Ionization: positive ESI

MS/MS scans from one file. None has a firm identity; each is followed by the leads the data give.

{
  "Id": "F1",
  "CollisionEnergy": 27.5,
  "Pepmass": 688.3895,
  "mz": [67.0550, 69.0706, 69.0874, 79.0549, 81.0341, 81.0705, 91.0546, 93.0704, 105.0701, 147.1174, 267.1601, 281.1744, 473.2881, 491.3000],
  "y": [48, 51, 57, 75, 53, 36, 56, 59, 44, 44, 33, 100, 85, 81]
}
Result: C34H58NO13+; most likely C34H54O13 as [M+NH4]+. No structure assigned. Estimated probability 0.86.
Peak formulas, by exact mass: 67.0550: C5H7+; 69.0706: C5H9+; 79.0549: C6H7+; 81.0341: C5H5O+; 81.0705: C6H9+; 91.0546: C7H7+; 93.0704: C7H9+; 105.0701: C8H9+; 147.1174: C11H15+; 267.1601: C15H23O4+; 281.1744: C16H25O4+; 491.3000: C28H43O7+

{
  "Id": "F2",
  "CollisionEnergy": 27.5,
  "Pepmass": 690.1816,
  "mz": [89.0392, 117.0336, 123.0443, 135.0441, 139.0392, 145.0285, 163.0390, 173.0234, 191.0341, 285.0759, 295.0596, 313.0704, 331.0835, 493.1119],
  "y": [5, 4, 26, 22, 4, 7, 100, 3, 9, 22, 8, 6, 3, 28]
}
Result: Candidate ion formulas, none certain: C35H32NO14+ (90% of fragment height). Assuming C35H32NO14+: assigned ions: 493.1119 C26H21O10+, 313.0704 C17H13O6+, 295.0596 C17H11O5+, 285.0759 C16H13O5+, 191.0341 C10H7O4+, 163.0390 C9H7O3+, 145.0285 C9H5O2+, 135.0441 C8H7O2+, 123.0443 C7H7O2+, 117.0336 C8H5O+, 89.0392 C7H5+. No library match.

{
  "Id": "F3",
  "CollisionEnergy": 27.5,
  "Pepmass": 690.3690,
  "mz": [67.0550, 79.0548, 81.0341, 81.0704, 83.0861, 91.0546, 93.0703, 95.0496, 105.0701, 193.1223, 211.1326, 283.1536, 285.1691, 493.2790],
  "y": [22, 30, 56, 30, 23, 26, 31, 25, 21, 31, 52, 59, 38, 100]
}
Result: A weak lead: MGDG 24:5;O4, C33H52O14, [M+NH4]+. Estimated probability 0.52.
Peak formulas, by exact mass: 67.0550: C5H7+; 79.0548: C6H7+; 81.0341: C5H5O+; 81.0704: C6H9+; 83.0861: C6H11+; 91.0546: C7H7+; 93.0703: C7H9+; 95.0496: C6H7O+; 105.0701: C8H9+; 193.1223: C12H17O2+; 211.1326: C12H19O3+; 283.1536: C15H23O5+; 285.1691: C15H25O5+; 493.2790: C27H41O8+

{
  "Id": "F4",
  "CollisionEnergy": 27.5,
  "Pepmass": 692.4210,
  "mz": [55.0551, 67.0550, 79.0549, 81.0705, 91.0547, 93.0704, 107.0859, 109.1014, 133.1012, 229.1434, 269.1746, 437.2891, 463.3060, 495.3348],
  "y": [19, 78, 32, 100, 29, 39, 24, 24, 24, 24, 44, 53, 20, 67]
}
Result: Best ion formula, uncertain: C34H62NO13+. Estimated probability 0.63.
Peak formulas, by exact mass: 55.0551: C4H7+; 67.0550: C5H7+; 79.0549: C6H7+; 81.0705: C6H9+; 91.0547: C7H7+; 93.0704: C7H9+; 107.0859: C8H11+; 109.1014: C8H13+; 133.1012: C10H13+; 229.1434: C12H21O4+; 269.1746: C15H25O4+; 437.2891: C25H41O6+; 495.3348: C31H45NO4+•

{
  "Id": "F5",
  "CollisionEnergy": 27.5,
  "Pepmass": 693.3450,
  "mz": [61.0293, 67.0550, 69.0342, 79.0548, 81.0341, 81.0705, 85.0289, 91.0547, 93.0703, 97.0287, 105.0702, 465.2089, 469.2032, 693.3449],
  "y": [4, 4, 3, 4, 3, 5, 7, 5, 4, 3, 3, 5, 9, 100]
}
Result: C34H54NaO13+; most likely C34H54O13 as [M+Na]+. No structure assigned. Estimated probability 0.81.
Peak formulas, by exact mass: 61.0293: C2H5O2+; 67.0550: C5H7+; 69.0342: C4H5O+; 79.0548: C6H7+; 81.0341: C5H5O+; 81.0705: C6H9+; 85.0289: C4H5O2+; 91.0547: C7H7+; 93.0703: C7H9+; 97.0287: C5H5O2+; 105.0702: C8H9+; 465.2089: C22H34NaO9+; 693.3449: C34H54NaO13+ precursor

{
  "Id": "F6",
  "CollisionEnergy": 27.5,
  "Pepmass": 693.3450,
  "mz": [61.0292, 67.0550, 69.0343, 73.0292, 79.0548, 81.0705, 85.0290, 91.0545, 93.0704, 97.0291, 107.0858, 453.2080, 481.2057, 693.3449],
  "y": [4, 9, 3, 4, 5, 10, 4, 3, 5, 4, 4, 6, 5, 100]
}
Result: Small ions: 107.0858 C8H11+, 97.0291 C5H5O2+, 93.0704 C7H9+, 91.0545 C7H7+, 85.0290 C4H5O2+, 81.0705 C6H9+, 79.0548 C6H7+. Often a marker: 91.0545 (benzyl or tropylium); isomers are possible. No formula scored well. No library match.

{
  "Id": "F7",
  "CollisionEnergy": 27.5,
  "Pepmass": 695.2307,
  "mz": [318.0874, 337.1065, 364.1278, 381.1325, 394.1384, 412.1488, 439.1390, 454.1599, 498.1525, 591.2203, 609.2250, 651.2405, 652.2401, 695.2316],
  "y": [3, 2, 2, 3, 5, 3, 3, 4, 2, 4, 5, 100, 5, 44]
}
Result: C34H40NaO14+; most likely C34H40O14 as [M+Na]+. No structure assigned. Estimated probability 0.72.
Peak formulas, by exact mass: 651.2405: C33H40NaO12+ (CO2 lost); 695.2316: C34H40NaO14+ precursor

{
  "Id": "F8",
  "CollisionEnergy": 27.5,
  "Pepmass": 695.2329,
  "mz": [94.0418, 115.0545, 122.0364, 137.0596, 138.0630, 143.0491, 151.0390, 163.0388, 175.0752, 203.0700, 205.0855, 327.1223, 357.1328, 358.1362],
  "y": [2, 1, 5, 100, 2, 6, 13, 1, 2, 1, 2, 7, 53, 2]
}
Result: Candidate ion formulas, none certain: C36H39O14+ (97% of fragment height). If right, neutral C36H38O14, [M+H]+. Assuming C36H39O14+: fragment formulas: 357.1328 C20H21O6+, 327.1223 C19H19O5+, 151.0390 C8H7O3+, 143.0491 C10H7O+, 137.0596 C8H9O2+. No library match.

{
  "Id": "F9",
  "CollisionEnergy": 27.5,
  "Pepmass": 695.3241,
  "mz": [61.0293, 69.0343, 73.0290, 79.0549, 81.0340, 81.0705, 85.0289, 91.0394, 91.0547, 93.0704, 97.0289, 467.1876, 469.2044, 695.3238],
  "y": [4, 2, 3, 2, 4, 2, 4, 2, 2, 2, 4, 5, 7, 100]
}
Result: Best ion formula, uncertain: C33H52NaO14+. Estimated probability 0.56.
Peak formulas, by exact mass: 61.0293: C2H5O2+; 69.0343: C4H5O+; 73.0290: C3H5O2+; 79.0549: C6H7+; 81.0340: C5H5O+; 81.0705: C6H9+; 85.0289: C4H5O2+; 91.0394: C3H7O3+; 91.0547: C7H7+; 93.0704: C7H9+; 97.0289: C5H5O2+; 469.2044: C21H34NaO10+; 695.3238: C33H52NaO14+ precursor

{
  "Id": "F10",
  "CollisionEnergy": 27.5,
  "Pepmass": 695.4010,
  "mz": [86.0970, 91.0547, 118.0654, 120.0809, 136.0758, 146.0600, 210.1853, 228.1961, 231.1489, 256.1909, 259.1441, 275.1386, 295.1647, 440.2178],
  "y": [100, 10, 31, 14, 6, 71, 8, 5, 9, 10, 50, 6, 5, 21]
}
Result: Small ions: 136.0758 C8H10NO+, 120.0809 C8H10N+, 118.0654 C8H8N+, 91.0547 C7H7+, 86.0970 C5H12N+. Often a marker: 86.0970 (leucine or isoleucine immonium); isomers are possible. No formula scored well. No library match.

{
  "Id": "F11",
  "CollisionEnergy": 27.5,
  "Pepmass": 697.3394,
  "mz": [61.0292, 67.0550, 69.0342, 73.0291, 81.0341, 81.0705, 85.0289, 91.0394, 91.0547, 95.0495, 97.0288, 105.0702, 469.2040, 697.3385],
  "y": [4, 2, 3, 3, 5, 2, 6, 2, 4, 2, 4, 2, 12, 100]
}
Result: A weak lead: MGDG 24:4;O4, C33H54O14, [M+Na]+. Estimated probability 0.52.
Peak formulas, by exact mass: 61.0292: C2H5O2+; 67.0550: C5H7+; 69.0342: C4H5O+; 73.0291: C3H5O2+; 81.0341: C5H5O+; 81.0705: C6H9+; 85.0289: C4H5O2+; 91.0394: C3H7O3+; 91.0547: C7H7+; 95.0495: C6H7O+; 97.0288: C5H5O2+; 105.0702: C8H9+; 469.2040: C21H34NaO10+; 697.3385: C33H54NaO14+ precursor

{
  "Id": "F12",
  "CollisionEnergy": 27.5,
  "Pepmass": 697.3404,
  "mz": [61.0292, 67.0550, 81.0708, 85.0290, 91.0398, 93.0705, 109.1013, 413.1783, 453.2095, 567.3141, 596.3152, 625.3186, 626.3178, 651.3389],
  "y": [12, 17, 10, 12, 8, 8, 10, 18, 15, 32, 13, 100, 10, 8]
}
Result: Small ions: 109.1013 C8H13+, 93.0705 C7H9+, 85.0290 C4H5O2+. No formula scored well. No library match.

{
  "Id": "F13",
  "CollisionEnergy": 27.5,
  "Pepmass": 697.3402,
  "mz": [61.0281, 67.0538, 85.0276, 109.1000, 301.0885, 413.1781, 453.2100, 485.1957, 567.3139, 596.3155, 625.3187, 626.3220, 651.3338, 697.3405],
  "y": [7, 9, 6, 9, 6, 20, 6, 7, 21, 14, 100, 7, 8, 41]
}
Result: Small ions: 67.0538 C5H7+, 61.0281 C2H5O2+. No formula scored well. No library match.

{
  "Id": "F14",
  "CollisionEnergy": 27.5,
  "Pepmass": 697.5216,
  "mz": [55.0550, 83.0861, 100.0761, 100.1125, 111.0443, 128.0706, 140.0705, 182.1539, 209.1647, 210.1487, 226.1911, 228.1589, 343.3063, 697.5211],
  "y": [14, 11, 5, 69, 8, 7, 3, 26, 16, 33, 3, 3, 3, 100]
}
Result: Tentatively NCCCCCCNC(=O)CCCCC(=O)NCCCCCCNC(=O)CCCCC(=O)NCCCCCCNC(=O)CCCCC(=O)O (C36H68N6O7, [M+H]+). Estimated probability 0.67.
Candidates for C36H68N6O7 [M+H]+, with the chance of each: NCCCCCCNC(=O)CCCCC(=O)NCCCCCCNC(=O)CCCCC(=O)NCCCCCCNC(=O)CCCCC(=O)O, p=0.67; other, p=0.33
Peak formulas, by exact mass: 55.0550: C4H7+; 83.0861: C6H11+; 100.0761: C5H10NO+; 100.1125: C6H14N+; 111.0443: C6H7O2+; 128.0706: C6H10NO2+; 140.0705: C7H10NO2+; 182.1539: C11H20NO+; 209.1647: C12H21N2O+; 210.1487: C12H20NO2+; 226.1911: C12H24N3O+; 228.1589: C12H22NO3+; 343.3063: C18H39N4O2+; 697.5211: C36H69N6O7+ precursor

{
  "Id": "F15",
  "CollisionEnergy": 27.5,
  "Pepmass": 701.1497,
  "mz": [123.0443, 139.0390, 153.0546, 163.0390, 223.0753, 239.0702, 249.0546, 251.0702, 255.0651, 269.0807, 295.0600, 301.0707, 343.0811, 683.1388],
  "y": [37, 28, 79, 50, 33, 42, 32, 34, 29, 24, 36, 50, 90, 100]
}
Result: C36H29O15+; most likely C36H28O15 as [M+H]+. No structure assigned. Estimated probability 0.77.
Peak formulas, by exact mass: 123.0443: C7H7O2+; 139.0390: C7H7O3+; 153.0546: C8H9O3+; 163.0390: C9H7O3+; 223.0753: C15H11O2+; 239.0702: C15H11O3+; 249.0546: C16H9O3+; 251.0702: C16H11O3+; 255.0651: C15H11O4+; 269.0807: C16H13O4+; 295.0600: C17H11O5+; 301.0707: C16H13O6+; 343.0811: C18H15O7+; 683.1388: C36H27O14+ (H2O lost)

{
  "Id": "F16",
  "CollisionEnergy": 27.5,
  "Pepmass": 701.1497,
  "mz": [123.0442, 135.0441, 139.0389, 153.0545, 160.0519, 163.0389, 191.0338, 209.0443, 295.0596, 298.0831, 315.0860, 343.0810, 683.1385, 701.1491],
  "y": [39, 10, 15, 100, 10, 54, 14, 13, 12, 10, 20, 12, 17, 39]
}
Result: C36H29O15+; most likely C36H28O15 as [M+H]+. No structure assigned. Estimated probability 0.77.
Peak formulas, by exact mass: 123.0442: C7H7O2+; 135.0441: C8H7O2+; 139.0389: C7H7O3+; 153.0545: C8H9O3+; 160.0519: C10H8O2+•; 163.0389: C9H7O3+; 191.0338: C10H7O4+; 209.0443: C10H9O5+; 295.0596: C17H11O5+; 298.0831: C17H14O5+•; 315.0860: C17H15O6+; 343.0810: C18H15O7+; 683.1385: C36H27O14+ (H2O lost); 701.1491: C36H29O15+ precursor

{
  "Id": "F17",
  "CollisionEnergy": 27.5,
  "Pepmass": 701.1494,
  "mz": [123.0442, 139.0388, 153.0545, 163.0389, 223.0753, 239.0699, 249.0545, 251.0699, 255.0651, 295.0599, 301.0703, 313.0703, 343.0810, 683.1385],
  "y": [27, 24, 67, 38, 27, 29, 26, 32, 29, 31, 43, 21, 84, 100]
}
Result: C36H29O15+; most likely C36H28O15 as [M+H]+. No structure assigned. Estimated probability 0.77.
Peak formulas, by exact mass: 123.0442: C7H7O2+; 139.0388: C7H7O3+; 153.0545: C8H9O3+; 163.0389: C9H7O3+; 223.0753: C15H11O2+; 239.0699: C15H11O3+; 249.0545: C16H9O3+; 251.0699: C16H11O3+; 255.0651: C15H11O4+; 295.0599: C17H11O5+; 301.0703: C16H13O6+; 313.0703: C17H13O6+; 343.0810: C18H15O7+; 683.1385: C36H27O14+ (H2O lost)

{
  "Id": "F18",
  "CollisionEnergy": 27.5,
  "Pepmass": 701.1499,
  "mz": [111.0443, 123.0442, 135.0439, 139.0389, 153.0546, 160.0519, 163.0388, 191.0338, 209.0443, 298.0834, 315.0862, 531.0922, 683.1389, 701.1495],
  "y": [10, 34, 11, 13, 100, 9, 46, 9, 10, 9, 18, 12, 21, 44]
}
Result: C36H29O15+; most likely C36H28O15 as [M+H]+. No structure assigned. Estimated probability 0.77.
Peak formulas, by exact mass: 111.0443: C6H7O2+; 123.0442: C7H7O2+; 135.0439: C8H7O2+; 139.0389: C7H7O3+; 153.0546: C8H9O3+; 163.0388: C9H7O3+; 191.0338: C10H7O4+; 209.0443: C10H9O5+; 315.0862: C17H15O6+; 531.0922: C28H19O11+; 683.1389: C36H27O14+ (H2O lost); 701.1495: C36H29O15+ precursor

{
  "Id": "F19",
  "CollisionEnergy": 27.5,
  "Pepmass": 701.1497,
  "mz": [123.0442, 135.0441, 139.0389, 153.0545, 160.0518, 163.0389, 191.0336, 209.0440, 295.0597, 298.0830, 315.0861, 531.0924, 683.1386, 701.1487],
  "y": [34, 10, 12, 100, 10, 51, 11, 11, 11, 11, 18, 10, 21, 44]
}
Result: C36H29O15+; most likely C36H28O15 as [M+H]+. No structure assigned. Estimated probability 0.77.
Peak formulas, by exact mass: 123.0442: C7H7O2+; 135.0441: C8H7O2+; 139.0389: C7H7O3+; 153.0545: C8H9O3+; 160.0518: C10H8O2+•; 163.0389: C9H7O3+; 191.0336: C10H7O4+; 209.0440: C10H9O5+; 295.0597: C17H11O5+; 298.0830: C17H14O5+•; 315.0861: C17H15O6+; 531.0924: C28H19O11+; 683.1386: C36H27O14+ (H2O lost); 701.1487: C36H29O15+ precursor

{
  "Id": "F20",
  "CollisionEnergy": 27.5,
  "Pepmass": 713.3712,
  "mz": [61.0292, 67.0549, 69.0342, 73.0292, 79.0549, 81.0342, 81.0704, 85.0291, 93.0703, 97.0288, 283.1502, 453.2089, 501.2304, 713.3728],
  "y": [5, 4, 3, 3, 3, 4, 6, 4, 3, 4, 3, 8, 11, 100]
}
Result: Best ion formula, uncertain: C34H58NaO14+. Estimated probability 0.63.
Peak formulas, by exact mass: 61.0292: C2H5O2+; 67.0549: C5H7+; 69.0342: C4H5O+; 73.0292: C3H5O2+; 79.0549: C6H7+; 81.0342: C5H5O+; 81.0704: C6H9+; 85.0291: C4H5O2+; 93.0703: C7H9+; 97.0288: C5H5O2+; 453.2089: C21H34NaO9+; 501.2304: C22H38NaO11+; 713.3728: C34H58NaO14+ precursor

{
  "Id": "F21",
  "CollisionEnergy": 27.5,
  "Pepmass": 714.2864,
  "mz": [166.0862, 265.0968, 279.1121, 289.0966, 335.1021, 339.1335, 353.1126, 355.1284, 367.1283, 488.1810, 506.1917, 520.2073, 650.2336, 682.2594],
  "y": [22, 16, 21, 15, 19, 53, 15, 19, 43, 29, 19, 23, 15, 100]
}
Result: C35H44N3O13+; most likely C35H43N3O13 as [M+H]+. No structure assigned. Estimated probability 0.81.
Peak formulas, by exact mass: 166.0862: C9H12NO2+; 265.0968: C16H13N2O2+; 289.0966: C18H13N2O2+; 335.1021: C19H15N2O4+; 339.1335: C19H19N2O4+; 353.1126: C19H17N2O5+; 355.1284: C19H19N2O5+; 367.1283: C20H19N2O5+; 488.1810: C27H26N3O6+; 506.1917: C27H28N3O7+; 520.2073: C28H30N3O7+; 650.2336: C33H36N3O11+ (C2H8O2 lost); 682.2594: C34H40N3O12+ (CH4O lost)

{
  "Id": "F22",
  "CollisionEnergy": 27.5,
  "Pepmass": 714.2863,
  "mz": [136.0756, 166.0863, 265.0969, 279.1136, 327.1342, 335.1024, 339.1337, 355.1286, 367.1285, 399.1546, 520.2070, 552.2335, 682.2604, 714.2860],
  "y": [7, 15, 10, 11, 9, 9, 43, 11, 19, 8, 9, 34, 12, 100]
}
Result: C35H44N3O13+; most likely C35H43N3O13 as [M+H]+. No structure assigned. Estimated probability 0.78.
Peak formulas, by exact mass: 136.0756: C8H10NO+; 166.0863: C9H12NO2+; 265.0969: C16H13N2O2+; 279.1136: C17H15N2O2+; 327.1342: C18H19N2O4+; 335.1024: C19H15N2O4+; 339.1337: C19H19N2O4+; 355.1286: C19H19N2O5+; 367.1285: C20H19N2O5+; 399.1546: C21H23N2O6+; 520.2070: C28H30N3O7+; 552.2335: C29H34N3O8+; 682.2604: C34H40N3O12+ (CH4O lost); 714.2860: C35H44N3O13+ precursor

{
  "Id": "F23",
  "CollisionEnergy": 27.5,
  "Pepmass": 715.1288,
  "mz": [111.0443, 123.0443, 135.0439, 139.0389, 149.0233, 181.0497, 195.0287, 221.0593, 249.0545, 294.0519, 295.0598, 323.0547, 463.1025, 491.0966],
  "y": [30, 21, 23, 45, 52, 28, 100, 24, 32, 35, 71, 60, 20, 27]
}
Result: C36H27O16+; most likely C36H26O16 as [M+H]+. No structure assigned. Estimated probability 0.85.
Peak formulas, by exact mass: 111.0443: C6H7O2+; 123.0443: C7H7O2+; 135.0439: C8H7O2+; 139.0389: C7H7O3+; 149.0233: C8H5O3+; 181.0497: C9H9O4+; 195.0287: C9H7O5+; 221.0593: C15H9O2+; 249.0545: C16H9O3+; 294.0519: C17H10O5+•; 295.0598: C17H11O5+; 323.0547: C18H11O6+; 463.1025: C25H19O9+; 491.0966: C26H19O10+

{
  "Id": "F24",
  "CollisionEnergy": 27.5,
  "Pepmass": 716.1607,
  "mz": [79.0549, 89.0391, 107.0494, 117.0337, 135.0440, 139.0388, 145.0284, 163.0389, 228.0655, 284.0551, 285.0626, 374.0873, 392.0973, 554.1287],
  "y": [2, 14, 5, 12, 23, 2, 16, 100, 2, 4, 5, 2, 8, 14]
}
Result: C36H30NO15+; most likely C36H29NO15 as [M+H]+. No structure assigned. Estimated probability 0.85.
Peak formulas, by exact mass: 89.0391: C7H5+; 107.0494: C7H7O+; 117.0337: C8H5O+; 135.0440: C8H7O2+; 145.0284: C9H5O2+; 163.0389: C9H7O3+; 284.0551: C15H10NO5+; 392.0973: C18H18NO9+; 554.1287: C27H24NO12+

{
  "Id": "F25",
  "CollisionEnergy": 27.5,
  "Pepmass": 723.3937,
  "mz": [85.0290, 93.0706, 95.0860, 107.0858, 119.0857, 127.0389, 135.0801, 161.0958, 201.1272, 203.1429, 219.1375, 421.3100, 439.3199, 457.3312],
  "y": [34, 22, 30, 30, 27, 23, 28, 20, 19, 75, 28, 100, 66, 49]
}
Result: Best ion formula, uncertain: C38H59O13+. Estimated probability 0.60.
Peak formulas, by exact mass: 85.0290: C4H5O2+; 93.0706: C7H9+; 95.0860: C7H11+; 107.0858: C8H11+; 119.0857: C9H11+; 127.0389: C6H7O3+; 135.0801: C9H11O+; 161.0958: C11H13O+; 201.1272: C14H17O+; 203.1429: C14H19O+; 219.1375: C14H19O2+; 421.3100: C29H41O2+; 439.3199: C29H43O3+; 457.3312: C29H45O4+

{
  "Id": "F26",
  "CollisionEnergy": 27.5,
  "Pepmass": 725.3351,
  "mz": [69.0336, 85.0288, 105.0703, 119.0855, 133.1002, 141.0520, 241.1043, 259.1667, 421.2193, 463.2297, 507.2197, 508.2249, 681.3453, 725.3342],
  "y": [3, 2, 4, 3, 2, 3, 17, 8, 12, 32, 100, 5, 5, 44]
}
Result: Candidate ion formulas, none certain: C34H54NaO15+ (82% of fragment height). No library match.

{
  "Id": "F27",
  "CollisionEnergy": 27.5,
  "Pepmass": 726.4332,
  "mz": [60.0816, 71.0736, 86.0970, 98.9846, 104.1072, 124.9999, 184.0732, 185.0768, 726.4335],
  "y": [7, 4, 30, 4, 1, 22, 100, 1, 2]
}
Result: Candidate ion formulas, none certain: C38H65NO10P+ (81% of fragment height); C43H61NNaO7+ (81% of fragment height). If right, neutral C38H64NO10P, [M+H]+. Assuming C38H65NO10P+: peaks explained: 184.0732 C5H15NO4P+, 124.9999 C2H6O4P+, 86.0970 C5H12N+, 60.0816 C3H10N+. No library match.

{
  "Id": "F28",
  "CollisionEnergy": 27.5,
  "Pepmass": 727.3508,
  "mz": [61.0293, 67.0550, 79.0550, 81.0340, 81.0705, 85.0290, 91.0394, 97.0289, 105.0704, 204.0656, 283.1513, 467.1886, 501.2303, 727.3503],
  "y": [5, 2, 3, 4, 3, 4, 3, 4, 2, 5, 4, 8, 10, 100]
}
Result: Small ions: 105.0704 C8H9+, 97.0289 C5H5O2+, 91.0394 C3H7O3+, 85.0290 C4H5O2+, 81.0340 C5H5O+. No formula scored well. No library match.

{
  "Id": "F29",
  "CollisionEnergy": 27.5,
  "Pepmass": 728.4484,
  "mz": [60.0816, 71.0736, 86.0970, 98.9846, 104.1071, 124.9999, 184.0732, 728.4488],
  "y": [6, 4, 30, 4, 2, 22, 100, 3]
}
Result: A weak lead: PS 32:4, C38H66NO10P, [M+H]+. Estimated probability 0.67.
Peak formulas, by exact mass: 60.0816: C3H10N+; 86.0970: C5H12N+; 124.9999: C2H6O4P+; 184.0732: C5H15NO4P+; 728.4488: C38H67NO10P+ precursor
